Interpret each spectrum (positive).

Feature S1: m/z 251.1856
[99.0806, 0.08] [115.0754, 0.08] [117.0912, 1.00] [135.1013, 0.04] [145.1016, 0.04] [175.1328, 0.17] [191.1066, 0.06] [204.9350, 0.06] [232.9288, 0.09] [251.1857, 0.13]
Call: C12H27O5+; most likely C12H26O5 as [M+H]+. No structure assigned. Class: Organooxygen compounds. This scan alone may not settle the call. (p = 0.91). RT 14.4 min.
Peak assignments: 99.0806: C6H11O+ (loss of C6H16O4); 115.0754: C6H11O2+ (loss of C6H16O3); 117.0912: C6H13O2+ (loss of C6H14O3); 135.1013: C6H15O3+ (loss of C6H12O2); 175.1328: C9H19O3+ (loss of C3H8O2); 251.1857: C12H27O5+ precursor
Structure candidates for C12H26O5 [M+H]+, most likely first: Tetrapropylene glycol, CC(O)COC(C)COC(C)COC(C)CO: 11%; 3-[3-[3-(3-hydroxypropoxy)propoxy]propoxy]propan-1-ol, OCCCOCCCOCCCOCCCO: 8%; CC(O)COCC(C)OC(C)COCC(C)O: 4%; CC(O)COC(C)COCC(C)OCC(C)O: 3%; something else: 74%

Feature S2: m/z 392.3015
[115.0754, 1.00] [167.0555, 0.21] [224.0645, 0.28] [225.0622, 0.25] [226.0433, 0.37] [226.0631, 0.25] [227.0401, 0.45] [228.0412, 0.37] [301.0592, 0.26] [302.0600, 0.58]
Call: Small ions: 115.0754 C6H11O2+. No formula scored well. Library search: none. RT 10.5 min.

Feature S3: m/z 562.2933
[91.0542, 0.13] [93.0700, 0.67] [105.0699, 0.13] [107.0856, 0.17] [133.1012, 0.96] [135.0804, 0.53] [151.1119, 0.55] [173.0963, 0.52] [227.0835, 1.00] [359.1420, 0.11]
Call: Candidate ion formulas, none certain: C30H45NO7P+ (100% of fragment height). Top candidate: [M+H]+ of C30H44NO7P. If C30H45NO7P+: assigned ions: 359.1420 C20H24O4P+, 227.0835 C11H16O3P+, 173.0963 C12H13O+, 151.1119 C10H15O+, 135.0804 C9H11O+, 133.1012 C10H13+, 107.0856 C8H11+, 105.0699 C8H9+, 93.0700 C7H9+, 91.0542 C7H7+. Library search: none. RT 10.6 min.

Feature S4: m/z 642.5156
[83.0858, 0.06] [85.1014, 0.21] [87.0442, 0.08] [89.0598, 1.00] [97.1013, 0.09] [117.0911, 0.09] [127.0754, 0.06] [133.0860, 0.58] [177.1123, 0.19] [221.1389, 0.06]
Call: Tentatively CCCCCCCCCCCCCCCOCCOCCOCCOCCOCCOCCOCCOCCOCCO or a related isomer (C33H68O10, [M+NH4]+). Class: Organooxygen compounds. (p = 0.50). RT 11.6 min.
Peak assignments: 83.0858: C6H11+; 85.1014: C6H13+; 87.0442: C4H7O2+; 89.0598: C4H9O2+; 97.1013: C7H13+; 117.0911: C6H13O2+; 127.0754: C7H11O2+; 133.0860: C6H13O3+; 177.1123: C8H17O4+; 221.1389: C10H21O5+
Structure candidates for C33H68O10 [M+NH4]+, most likely first: CCCCCCCCCCCCCCCOCCOCCOCCOCCOCCOCCOCCOCCOCCO: 50%; something else: 50%

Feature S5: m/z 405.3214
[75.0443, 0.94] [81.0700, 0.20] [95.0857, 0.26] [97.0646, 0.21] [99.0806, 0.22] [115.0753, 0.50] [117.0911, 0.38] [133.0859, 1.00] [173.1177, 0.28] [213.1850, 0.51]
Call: C22H45O6+; most likely C22H44O6 as [M+H]+. No structure assigned. (p = 0.71). RT 11.0 min.
Peak assignments: 75.0443: C3H7O2+; 81.0700: C6H9+; 95.0857: C7H11+; 97.0646: C6H9O+; 99.0806: C6H11O+; 115.0753: C6H11O2+; 117.0911: C6H13O2+; 173.1177: C9H17O3+; 213.1850: C13H25O2+ (loss of C9H20O4)
Structure candidates for C22H44O6 [M+H]+, most likely first: 2-[3-[4-(trimethoxymethyl)dodecoxy]propoxymethyl]oxirane, CCCCCCCCC(CCCOCCCOCC1CO1)C(OC)(OC)OC: 14%; 3,5,10,14,15-pentahydroxy-12,16-dimethylicosan-2-one, CCCCC(C)C(O)C(O)CC(C)CC(O)CCCCC(O)CC(O)C(C)=O: 11%; 2,5,10,14,15-pentahydroxy-12,16-dimethylicosan-3-one, CCCCC(C)C(O)C(O)CC(C)CC(O)CCCCC(O)CC(=O)C(C)O: 8%; something else: 67%

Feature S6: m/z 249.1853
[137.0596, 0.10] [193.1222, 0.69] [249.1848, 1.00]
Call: Likely 3',5'-Bis(tert-butyl)-4'-hydroxyacetophenone, CC(=O)c1cc(C(C)(C)C)c(O)c(C(C)(C)C)c1 (C16H24O2, [M+H]+). (p = 0.86). RT 10.3 min.
Peak assignments: 137.0596: C8H9O2+ (loss of C8H16); 193.1222: C12H17O2+ (loss of C4H8); 249.1848: C16H25O2+ precursor
Structure candidates for C16H24O2 [M+H]+, most likely first: 3',5'-Bis(tert-butyl)-4'-hydroxyacetophenone, CC(=O)c1cc(C(C)(C)C)c(O)c(C(C)(C)C)c1: 86%; 1-(3,5-dibutyl-4-hydroxyphenyl)ethanone, CCCCc1cc(C(C)=O)cc(CCCC)c1O: 4%; something else: 10%

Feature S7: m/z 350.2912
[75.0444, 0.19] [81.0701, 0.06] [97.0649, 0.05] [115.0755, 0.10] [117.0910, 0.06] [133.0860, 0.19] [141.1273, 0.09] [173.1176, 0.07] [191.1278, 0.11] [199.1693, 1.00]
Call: Small ions: 141.1273 C9H17O+, 133.0860 C6H13O3+, 117.0910 C6H13O2+, 115.0755 C6H11O2+, 81.0701 C6H9+, 75.0444 C3H7O2+. Candidate ion formulas, none certain: C18H40NO5+ (76% of fragment height). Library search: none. RT 10.5 min.

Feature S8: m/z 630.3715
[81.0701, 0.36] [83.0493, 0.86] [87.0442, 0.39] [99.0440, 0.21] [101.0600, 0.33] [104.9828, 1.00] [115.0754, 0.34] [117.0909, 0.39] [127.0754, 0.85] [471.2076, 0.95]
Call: Small ions: 127.0754 C7H11O2+, 117.0909 C6H13O2+, 115.0754 C6H11O2+, 101.0600 C5H9O2+, 99.0440 C5H7O2+, 87.0442 C4H7O2+, 83.0493 C5H7O+, 81.0701 C6H9+. No formula scored well. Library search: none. RT 11.2 min.

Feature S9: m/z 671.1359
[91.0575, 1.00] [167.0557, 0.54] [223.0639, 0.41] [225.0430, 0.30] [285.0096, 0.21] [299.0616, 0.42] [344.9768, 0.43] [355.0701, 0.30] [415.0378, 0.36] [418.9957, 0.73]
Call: Reads as siloxane background ion. (p = 0.95). RT 11.6 min.

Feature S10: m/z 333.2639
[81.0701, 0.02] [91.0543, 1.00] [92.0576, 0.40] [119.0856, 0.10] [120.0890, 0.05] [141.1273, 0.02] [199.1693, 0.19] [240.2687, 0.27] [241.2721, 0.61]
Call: Ion formula probably C18H37O5+. This ion alone may not settle the call. RT 10.6 min.

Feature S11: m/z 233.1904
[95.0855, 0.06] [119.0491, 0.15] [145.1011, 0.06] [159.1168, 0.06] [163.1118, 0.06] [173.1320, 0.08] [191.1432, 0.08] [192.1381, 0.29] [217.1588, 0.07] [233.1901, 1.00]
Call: Ion formula C16H25O+; adduct and structure open. (p = 1.00). RT 10.5 min.
Peak assignments: 95.0855: C7H11+ (loss of C9H14O); 119.0491: C8H7O+ (loss of C8H18); 145.1011: C11H13+ (loss of C5H12O); 159.1168: C12H15+ (loss of C4H10O); 163.1118: C11H15O+ (loss of C5H10); 173.1320: C13H17+ (loss of C3H8O); 191.1432: C13H19O+ (loss of C3H6); 217.1588: C15H21O+ (loss of CH4); 233.1901: C16H25O+ precursor

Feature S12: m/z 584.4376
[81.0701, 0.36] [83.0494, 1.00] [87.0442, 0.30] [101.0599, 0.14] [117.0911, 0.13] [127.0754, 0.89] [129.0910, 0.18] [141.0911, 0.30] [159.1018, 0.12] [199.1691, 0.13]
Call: Ion formula probably C29H62NO10+. This spectrum alone may not be enough to confirm it. (p = 0.78). RT 10.5 min.
Peak assignments: 81.0701: C6H9+; 83.0494: C5H7O+; 87.0442: C4H7O2+; 101.0599: C5H9O2+; 117.0911: C6H13O2+; 127.0754: C7H11O2+; 129.0910: C7H13O2+; 141.0911: C8H13O2+; 159.1018: C8H15O3+; 199.1691: C12H23O2+

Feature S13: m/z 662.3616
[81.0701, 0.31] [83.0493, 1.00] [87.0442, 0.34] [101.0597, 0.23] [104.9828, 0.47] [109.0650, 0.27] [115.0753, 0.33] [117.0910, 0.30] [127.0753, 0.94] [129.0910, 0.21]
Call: Small ions: 129.0910 C7H13O2+, 127.0753 C7H11O2+, 117.0910 C6H13O2+, 115.0753 C6H11O2+, 109.0650 C7H9O+, 101.0597 C5H9O2+, 87.0442 C4H7O2+, 83.0493 C5H7O+, 81.0701 C6H9+. No formula scored well. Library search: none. RT 10.2 min.

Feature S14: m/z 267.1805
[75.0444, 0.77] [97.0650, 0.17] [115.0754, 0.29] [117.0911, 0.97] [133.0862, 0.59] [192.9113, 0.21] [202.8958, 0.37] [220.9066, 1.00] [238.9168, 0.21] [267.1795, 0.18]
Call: C12H27O6+; most likely C12H26O6 as [M+H]+. No structure assigned. Class: Glycerolipids. (p = 0.96). RT 13.2 min.
Peak assignments: 75.0444: C3H7O2+ (loss of C9H20O4); 97.0650: C6H9O+ (loss of C6H18O5); 115.0754: C6H11O2+ (loss of C6H16O4); 117.0911: C6H13O2+ (loss of C6H14O4); 133.0862: C6H13O3+ (loss of C6H14O3); 267.1795: C12H27O6+ precursor
Structure candidates for C12H26O6 [M+H]+, most likely first: CC(CO)OCC(C)OCC(C)OCC(O)CO: 18%; 3-[2-[2-(2-hydroxypropoxy)propoxy]propoxy]propane-1,2-diol, CC(O)COC(C)COC(C)COCC(O)CO: 16%; something else: 66%

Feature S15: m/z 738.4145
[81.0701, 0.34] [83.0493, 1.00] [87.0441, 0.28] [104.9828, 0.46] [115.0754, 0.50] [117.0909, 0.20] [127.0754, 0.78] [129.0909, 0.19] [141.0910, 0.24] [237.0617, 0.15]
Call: Small ions: 141.0910 C8H13O2+, 129.0909 C7H13O2+, 127.0754 C7H11O2+, 117.0909 C6H13O2+, 115.0754 C6H11O2+, 87.0441 C4H7O2+, 83.0493 C5H7O+, 81.0701 C6H9+. No formula scored well. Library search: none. RT 10.0 min.

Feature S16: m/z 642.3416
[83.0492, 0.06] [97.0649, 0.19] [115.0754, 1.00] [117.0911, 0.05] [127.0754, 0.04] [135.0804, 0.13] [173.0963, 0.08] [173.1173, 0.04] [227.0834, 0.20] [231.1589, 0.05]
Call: Candidate ion formulas, none certain: C32H53NO10P+ (100% of fragment height). If C32H53NO10P+: fragments: 231.1589 C12H23O4+, 227.0834 C11H16O3P+, 173.0963 C12H13O+, 135.0804 C9H11O+, 127.0754 C7H11O2+, 117.0911 C6H13O2+, 115.0754 C6H11O2+, 97.0649 C6H9O+, 83.0492 C5H7O+. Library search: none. RT 10.3 min.

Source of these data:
Source given for the study: environmental samples
MS platform: Q Exactive
Preparation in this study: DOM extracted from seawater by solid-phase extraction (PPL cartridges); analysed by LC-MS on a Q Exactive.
This injection: material: coral reef seawater dissolved organic matter; method: Q Exactive LC-MS; setting: coral reef; extract: solid-phase extraction (PPL)
Data set: DOM - Curacao Coral Reef
Accession: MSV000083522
